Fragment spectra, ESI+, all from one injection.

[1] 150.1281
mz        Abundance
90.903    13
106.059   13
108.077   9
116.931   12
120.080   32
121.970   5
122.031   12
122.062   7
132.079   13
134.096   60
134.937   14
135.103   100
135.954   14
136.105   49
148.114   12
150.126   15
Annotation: The ion is C10H16N+. This scan alone may not settle the call. Estimated probability 0.93. tR 2.1 min.
Annotated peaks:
134.096 = C9H12N+
120.080 = C8H10N+

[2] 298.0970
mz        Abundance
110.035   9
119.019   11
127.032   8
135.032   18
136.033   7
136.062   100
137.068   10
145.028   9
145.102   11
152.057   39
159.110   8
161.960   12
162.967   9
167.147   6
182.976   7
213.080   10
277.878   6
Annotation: [M+H]+ of C11H15N5O3S; a weak lead is 5'-methylthioadenosine, CSCC1OC(n2cnc3c(N)ncnc32)C(O)C1O or something close to it. Estimated probability 0.60. tR 2.3 min.
Annotated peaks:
213.080 = C8H13N4OS+
152.057 = C5H6N5O+
136.062 = C5H6N5+
127.032 = C5H7N2S+
110.035 = C4H4N3O+
Structure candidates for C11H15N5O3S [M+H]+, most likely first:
5'-methylthioadenosine, CSCC1OC(n2cnc3c(N)ncnc32)C(O)C1O (0.39)
CSC1C(O)C(CO)OC1n1cnc2c(N)ncnc21 (0.05)
other (0.56)

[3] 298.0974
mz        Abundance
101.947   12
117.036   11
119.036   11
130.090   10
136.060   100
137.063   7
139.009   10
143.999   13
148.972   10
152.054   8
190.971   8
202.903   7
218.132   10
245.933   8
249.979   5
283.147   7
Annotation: Likely formula C11H15N5O3S ([M+H]+, ion C11H16N5O3S+). Estimated probability 0.79. tR 2.3 min.
Annotated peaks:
152.054 = C8H10NS+
136.060 = C5H6N5+
119.036 = C5H3N4+
117.036 = C5H9OS+

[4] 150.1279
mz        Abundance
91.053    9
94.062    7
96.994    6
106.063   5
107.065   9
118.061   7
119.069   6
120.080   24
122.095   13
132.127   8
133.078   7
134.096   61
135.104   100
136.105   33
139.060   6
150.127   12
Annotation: Tentative composition C10H16N+. Estimated probability 0.90. tR 2.7 min.
Annotated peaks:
150.127 = C10H16N+ (precursor)
134.096 = C9H12N+
122.095 = C8H12N+
120.080 = C8H10N+
106.063 = C7H8N+
91.053 = C7H7+

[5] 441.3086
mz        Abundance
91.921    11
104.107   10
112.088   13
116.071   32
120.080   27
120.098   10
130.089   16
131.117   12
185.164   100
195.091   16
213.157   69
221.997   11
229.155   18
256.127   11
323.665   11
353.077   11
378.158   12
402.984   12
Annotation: Likely formula C22H40N4O5 ([M+H]+, ion C22H41N4O5+). This scan alone may not settle the call. Estimated probability 0.93. tR 3.3 min.
Annotated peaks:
256.127 = C11H18N3O4+
229.155 = C11H21N2O3+
213.157 = C11H21N2O2+
195.091 = C13H11N2+
185.164 = C10H21N2O+
131.117 = C6H15N2O+
120.080 = C8H10N+
116.071 = C5H10NO2+
112.088 = C5H10N3+
104.107 = C5H14NO+

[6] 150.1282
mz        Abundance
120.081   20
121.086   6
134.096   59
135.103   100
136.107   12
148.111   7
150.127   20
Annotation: The ion is C10H16N+. Likely class: Pyridines and derivatives. This scan alone may not settle the call. Estimated probability 0.96. tR 4.4 min.
Annotated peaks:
150.127 = C10H16N+ (precursor)
134.096 = C9H12N+
120.081 = C8H10N+

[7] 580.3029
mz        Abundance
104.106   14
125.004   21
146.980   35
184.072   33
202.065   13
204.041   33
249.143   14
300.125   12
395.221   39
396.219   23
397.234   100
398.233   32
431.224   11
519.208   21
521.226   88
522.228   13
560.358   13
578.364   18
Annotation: Tentatively the lipid PC 20:4 (C28H48NO8P, [M+Na]+). Estimated probability 0.58. tR 5.1 min.
Annotated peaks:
521.226 = C25H39NaO8P+
249.143 = C13H22NaO3+
202.065 = C15H8N+
146.980 = C2H5NaO4P+
104.106 = C5H14NO+

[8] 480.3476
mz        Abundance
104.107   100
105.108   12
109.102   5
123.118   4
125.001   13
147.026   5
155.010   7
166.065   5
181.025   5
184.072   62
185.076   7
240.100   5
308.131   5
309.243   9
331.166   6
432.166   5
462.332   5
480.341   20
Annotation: Likely formula C24H50NO6P ([M+H]+, ion C24H51NO6P+). Estimated probability 0.97. tR 6.0 min.
Annotated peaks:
480.341 = C24H51NO6P+ (precursor)
462.332 = C24H49NO5P+
184.072 = C5H15NO4P+
181.025 = C5H10O5P+
155.010 = C3H8O5P+
125.001 = C2H6O4P+
123.118 = C9H15+
109.102 = C8H13+
104.107 = C5H14NO+

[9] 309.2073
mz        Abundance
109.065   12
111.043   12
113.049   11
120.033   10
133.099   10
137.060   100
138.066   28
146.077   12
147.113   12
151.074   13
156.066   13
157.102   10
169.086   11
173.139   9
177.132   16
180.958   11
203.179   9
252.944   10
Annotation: Tentative composition C18H29O4+. Estimated probability 0.68. tR 6.9 min.
Annotated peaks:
203.179 = C15H23+
169.086 = C9H13O3+
157.102 = C12H13+
151.074 = C9H11O2+
137.060 = C8H9O2+
133.099 = C10H13+
111.043 = C6H7O2+
109.065 = C7H9O+
Structure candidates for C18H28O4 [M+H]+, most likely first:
5-O-Methylembelin, CCCCCCCCCCCC1=C(O)C(=O)C=C(OC)C1=O (0.30)
other (0.70)

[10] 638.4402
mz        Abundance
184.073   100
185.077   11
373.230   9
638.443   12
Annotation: Tentatively the lipid PC O-24:1;O2 (C32H64NO9P, [M+H]+). Estimated probability 0.69. tR 6.9 min.
Annotated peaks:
638.443 = C32H65NO9P+ (precursor)
184.073 = C5H15NO4P+

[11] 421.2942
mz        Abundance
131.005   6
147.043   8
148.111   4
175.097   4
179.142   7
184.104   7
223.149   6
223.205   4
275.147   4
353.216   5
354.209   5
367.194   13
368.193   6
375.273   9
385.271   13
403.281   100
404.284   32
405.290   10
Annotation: Tentative composition C25H41O5+. Estimated probability 0.60. tR 7.3 min.
Annotated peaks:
403.281 = C25H39O4+
385.271 = C25H37O3+
223.205 = C15H27O+
223.149 = C17H19+
179.142 = C12H19O+
175.097 = C8H15O4+
147.043 = C9H7O2+

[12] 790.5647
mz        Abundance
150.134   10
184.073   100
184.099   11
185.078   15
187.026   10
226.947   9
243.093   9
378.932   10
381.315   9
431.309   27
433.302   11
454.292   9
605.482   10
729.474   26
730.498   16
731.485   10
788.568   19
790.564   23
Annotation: Tentatively the lipid PC 34:2;O2 (C42H80NO10P, [M+H]+). This scan alone may not settle the call. Estimated probability 0.63. tR 8.6 min.
Annotated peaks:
790.564 = C42H81NO10P+ (precursor)
731.485 = C39H72O10P+
730.498 = C39H73NO9P+
605.482 = C37H65O6+
454.292 = C21H45NO7P+
184.073 = C5H15NO4P+

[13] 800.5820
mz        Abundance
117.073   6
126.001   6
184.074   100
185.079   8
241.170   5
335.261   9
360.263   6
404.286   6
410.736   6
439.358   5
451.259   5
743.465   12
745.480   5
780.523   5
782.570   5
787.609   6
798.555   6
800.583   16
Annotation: Tentatively the lipid PC 36:3;O (C44H82NO9P, [M+H]+). Estimated probability 0.58. tR 9.0 min.
Annotated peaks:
800.583 = C44H83NO9P+ (precursor)
782.570 = C44H81NO8P+
360.263 = C19H39NO3P+

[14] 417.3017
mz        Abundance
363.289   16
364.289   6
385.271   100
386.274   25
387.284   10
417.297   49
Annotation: Likely formula C24H42O4 ([M+Na]+, ion C24H42NaO4+). Estimated probability 0.84. tR 9.0 min.
Annotated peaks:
417.297 = C24H42NaO4+ (precursor)
387.284 = C23H40NaO3+
385.271 = C23H38NaO3+

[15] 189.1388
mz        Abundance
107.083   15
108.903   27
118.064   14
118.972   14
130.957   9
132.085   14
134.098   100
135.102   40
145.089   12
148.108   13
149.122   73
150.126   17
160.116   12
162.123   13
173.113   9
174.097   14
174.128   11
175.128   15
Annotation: The ion is C12H17N2+. Much of the strong signal is not assigned to this ion. tR 9.5 min.

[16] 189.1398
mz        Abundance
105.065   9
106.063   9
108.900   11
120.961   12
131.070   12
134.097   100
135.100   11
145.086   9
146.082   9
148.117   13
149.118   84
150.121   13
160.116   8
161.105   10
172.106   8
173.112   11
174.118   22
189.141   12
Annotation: The ion is C12H17N2+. This scan alone may not settle the call. Estimated probability 0.97. tR 9.5 min.
Annotated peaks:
134.097 = C9H12N+
106.063 = C7H8N+

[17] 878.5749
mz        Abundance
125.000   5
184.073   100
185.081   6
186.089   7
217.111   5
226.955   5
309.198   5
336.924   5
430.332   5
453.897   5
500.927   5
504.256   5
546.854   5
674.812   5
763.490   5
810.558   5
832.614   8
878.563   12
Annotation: Tentative composition C52H81NO8P+. Estimated probability 0.75. tR 9.5 min.
Annotated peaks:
878.563 = C52H81NO8P+ (precursor)
430.332 = C27H44NO3+
185.081 = C9H13O4+
184.073 = C5H15NO4P+
125.000 = C2H6O4P+

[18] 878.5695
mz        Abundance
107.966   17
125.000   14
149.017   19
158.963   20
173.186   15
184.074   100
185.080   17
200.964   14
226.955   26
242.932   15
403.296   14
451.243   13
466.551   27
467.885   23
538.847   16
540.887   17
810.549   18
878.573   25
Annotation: Tentatively the lipid PC 44:11;O (C52H82NO9P, [M+H-H2O]+). tR 9.6 min.

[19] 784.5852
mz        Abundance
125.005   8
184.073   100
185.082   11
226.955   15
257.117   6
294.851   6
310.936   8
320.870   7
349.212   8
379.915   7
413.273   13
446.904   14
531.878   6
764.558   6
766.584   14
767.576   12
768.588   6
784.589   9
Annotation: Likely formula C44H82NO8P ([M+H]+, ion C44H83NO8P+). Estimated probability 0.75. tR 9.6 min.
Annotated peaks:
784.589 = C44H83NO8P+ (precursor)
185.082 = C9H13O4+

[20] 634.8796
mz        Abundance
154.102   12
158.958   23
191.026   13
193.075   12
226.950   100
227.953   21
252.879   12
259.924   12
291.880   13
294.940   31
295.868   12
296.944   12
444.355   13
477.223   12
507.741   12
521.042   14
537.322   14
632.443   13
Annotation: Likely inorganic or metal-containing ion. This scan alone may not settle the call. Estimated probability 0.76. tR 9.8 min.

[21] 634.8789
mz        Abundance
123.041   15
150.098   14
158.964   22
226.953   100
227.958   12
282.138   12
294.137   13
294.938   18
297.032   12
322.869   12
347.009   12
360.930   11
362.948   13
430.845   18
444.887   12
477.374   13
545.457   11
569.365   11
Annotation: Likely inorganic or metal-containing ion. This scan alone may not settle the call. Estimated probability 0.78. tR 9.9 min.

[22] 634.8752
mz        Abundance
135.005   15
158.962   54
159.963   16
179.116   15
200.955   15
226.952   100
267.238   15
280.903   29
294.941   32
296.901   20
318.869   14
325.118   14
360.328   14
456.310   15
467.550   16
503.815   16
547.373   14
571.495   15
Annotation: Likely inorganic or metal-containing ion. This scan alone may not settle the call. Estimated probability 0.78. tR 10.0 min.

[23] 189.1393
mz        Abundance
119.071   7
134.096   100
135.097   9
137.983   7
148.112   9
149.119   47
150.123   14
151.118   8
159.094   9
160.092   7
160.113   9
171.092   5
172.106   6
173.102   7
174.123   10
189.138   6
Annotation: The ion is C12H17N2+. This scan alone may not settle the call. Estimated probability 0.97. tR 10.0 min.
Annotated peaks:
189.138 = C12H17N2+ (precursor)
160.113 = C11H14N+
148.112 = C10H14N+
134.096 = C9H12N+

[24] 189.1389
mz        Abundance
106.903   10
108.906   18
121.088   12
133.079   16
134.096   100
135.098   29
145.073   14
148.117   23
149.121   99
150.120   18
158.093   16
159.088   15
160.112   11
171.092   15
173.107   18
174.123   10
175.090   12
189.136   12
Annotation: Likely formula C12H16N2 ([M+H]+, ion C12H17N2+). This scan alone may not settle the call. Estimated probability 0.83. tR 10.0 min.
Annotated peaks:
173.107 = C11H13N2+
160.112 = C11H14N+
134.096 = C9H12N+
Structure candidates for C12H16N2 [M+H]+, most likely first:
2-(N,2,4,6-tetramethylanilino)acetonitrile, Cc1cc(C)c(N(C)CC#N)c(C)c1 (0.27)
other (0.73)

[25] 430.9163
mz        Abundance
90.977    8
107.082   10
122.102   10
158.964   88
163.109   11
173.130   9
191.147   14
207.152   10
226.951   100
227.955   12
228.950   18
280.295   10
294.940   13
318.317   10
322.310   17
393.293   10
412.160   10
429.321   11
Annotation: Likely inorganic or metal-containing ion. This scan alone may not settle the call. Estimated probability 0.69. tR 10.1 min.

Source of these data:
Source: Acropora yongei
Acquired on: maXis
Sample: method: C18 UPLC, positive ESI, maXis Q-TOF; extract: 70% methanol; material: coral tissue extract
Study: Coral response to environmental and endogenous stimuli
